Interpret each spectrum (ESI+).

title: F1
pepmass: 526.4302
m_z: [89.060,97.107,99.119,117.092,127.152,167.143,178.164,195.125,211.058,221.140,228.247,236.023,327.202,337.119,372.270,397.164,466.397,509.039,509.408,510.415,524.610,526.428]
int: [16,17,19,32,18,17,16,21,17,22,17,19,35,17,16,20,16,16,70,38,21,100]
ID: Best ion formula, uncertain: C27H60NO8+. Class: Organooxygen compounds. A better scan would help confirm this. (p = 0.89). Retention 6.8 min.
Assigned peaks: m/z 99.119 C7H15+; m/z 117.092 C6H13O2+; m/z 167.143 C11H19O+; m/z 327.202 C14H31O8+; m/z 509.408 C27H57O8+ (NH3 lost); m/z 526.428 precursor

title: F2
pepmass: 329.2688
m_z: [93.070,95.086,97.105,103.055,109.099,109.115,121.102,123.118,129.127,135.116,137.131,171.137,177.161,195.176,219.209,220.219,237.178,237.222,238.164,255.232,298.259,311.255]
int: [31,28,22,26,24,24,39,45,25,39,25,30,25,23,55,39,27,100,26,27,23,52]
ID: C19H37O4+; most likely C19H36O4 as [M+H]+. No structure assigned. (p = 0.94). Retention 6.8 min.
Assigned peaks: m/z 93.070 C7H9+; m/z 95.086 C7H11+; m/z 103.055 C8H7+; m/z 121.102 C9H13+; m/z 123.118 C9H15+; m/z 129.127 C8H17O+; m/z 135.116 C10H15+; m/z 171.137 C10H19O2+; m/z 195.176 C13H23O+; m/z 219.209 C16H27+; m/z 237.222 C16H29O+ (C3H8O3 lost); m/z 255.232 C16H31O2+ (C3H6O2 lost); m/z 311.255 C19H35O3+ (H2O lost)

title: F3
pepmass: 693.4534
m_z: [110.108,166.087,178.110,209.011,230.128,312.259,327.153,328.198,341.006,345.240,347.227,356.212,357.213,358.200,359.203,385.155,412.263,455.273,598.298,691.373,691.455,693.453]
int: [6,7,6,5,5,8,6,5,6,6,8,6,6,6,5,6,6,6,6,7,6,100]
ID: Best ion formula, uncertain: C34H70KO11+. This ion alone may not settle the call. Retention 6.8 min.

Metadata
Source: Homo sapiens
MS platform: maXis
Clinical group: healthy
Method: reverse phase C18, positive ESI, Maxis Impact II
Time: Week 9
Material: skin swab, armpit
Project: Lululemon clothes study
